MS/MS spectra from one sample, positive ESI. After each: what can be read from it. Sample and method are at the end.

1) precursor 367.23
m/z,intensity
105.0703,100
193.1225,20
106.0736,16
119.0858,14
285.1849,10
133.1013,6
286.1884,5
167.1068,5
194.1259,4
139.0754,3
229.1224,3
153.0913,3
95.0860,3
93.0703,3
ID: Small ions: 167.1068 C10H15O2+, 119.0858 C9H11+, 105.0703 C8H9+. Formula: undetermined. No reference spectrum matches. Observed at 3.7 min.

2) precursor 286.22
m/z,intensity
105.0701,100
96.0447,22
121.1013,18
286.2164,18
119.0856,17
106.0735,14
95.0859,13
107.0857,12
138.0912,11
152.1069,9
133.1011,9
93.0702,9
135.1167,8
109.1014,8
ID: Small ions: 109.1014 C8H13+, 95.0859 C7H11+. Formula: undetermined. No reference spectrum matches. Observed at 3.7 min.

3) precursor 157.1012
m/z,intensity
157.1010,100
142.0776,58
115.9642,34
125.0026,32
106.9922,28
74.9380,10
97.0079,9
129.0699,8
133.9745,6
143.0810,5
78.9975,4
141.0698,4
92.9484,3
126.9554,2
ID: Small ions: 141.0698 C11H9+, 129.0699 C10H9+. Formula: undetermined. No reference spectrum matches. Observed at 3.7 min.

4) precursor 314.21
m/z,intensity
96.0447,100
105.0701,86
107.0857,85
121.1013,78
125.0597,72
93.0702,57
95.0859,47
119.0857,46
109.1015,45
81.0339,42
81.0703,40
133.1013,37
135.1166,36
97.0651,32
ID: Small ions: 125.0597 C7H9O2+, 119.0857 C9H11+, 109.1015 C8H13+, 107.0857 C8H11+, 105.0701 C8H9+, 97.0651 C6H9O+, 96.0447 C5H6NO+, 95.0859 C7H11+, 93.0702 C7H9+, 81.0703 C6H9+, 81.0339 C5H5O+. Formula: undetermined. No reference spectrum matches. Observed at 3.8 min.

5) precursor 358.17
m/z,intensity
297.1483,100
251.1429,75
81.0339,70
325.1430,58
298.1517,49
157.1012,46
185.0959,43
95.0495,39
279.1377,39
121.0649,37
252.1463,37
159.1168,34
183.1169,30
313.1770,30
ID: Likely calcium adduct ion: CaC16H31N2O2Cl+. Observed at 3.8 min.

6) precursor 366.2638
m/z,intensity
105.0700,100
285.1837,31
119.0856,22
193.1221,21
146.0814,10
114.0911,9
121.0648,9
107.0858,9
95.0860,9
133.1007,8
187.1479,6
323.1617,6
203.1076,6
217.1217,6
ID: Small ions: 146.0814 C6H12NO3+, 121.0648 C8H9O+, 119.0856 C9H11+, 114.0911 C6H12NO+, 107.0858 C8H11+, 105.0700 C8H9+, 95.0860 C7H11+. Formula: undetermined. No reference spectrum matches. Observed at 3.8 min.

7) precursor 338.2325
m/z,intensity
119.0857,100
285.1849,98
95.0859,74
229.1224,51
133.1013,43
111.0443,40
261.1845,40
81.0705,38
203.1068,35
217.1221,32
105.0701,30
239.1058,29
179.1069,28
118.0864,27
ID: Small ions: 119.0857 C9H11+, 118.0864 C5H12NO2+, 111.0443 C6H7O2+, 105.0701 C8H9+, 95.0859 C7H11+, 81.0705 C6H9+. Formula: undetermined. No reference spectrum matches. Observed at 3.8 min.

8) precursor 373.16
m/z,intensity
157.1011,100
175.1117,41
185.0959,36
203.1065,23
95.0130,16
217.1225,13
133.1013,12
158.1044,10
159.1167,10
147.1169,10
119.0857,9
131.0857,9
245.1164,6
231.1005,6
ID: Small ions: 157.1011 C12H13+, 119.0857 C9H11+, 95.0130 C5H3O2+. Formula: undetermined. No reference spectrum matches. Observed at 3.8 min.

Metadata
Organism or sample type: Euphorbiaceae
MS platform: Q-Exactive Plus
Preparation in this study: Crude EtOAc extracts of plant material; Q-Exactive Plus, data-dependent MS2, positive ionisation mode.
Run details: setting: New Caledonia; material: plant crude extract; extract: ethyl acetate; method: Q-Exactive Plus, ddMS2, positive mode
Title: New Caledonian Euphorbiaceae part1
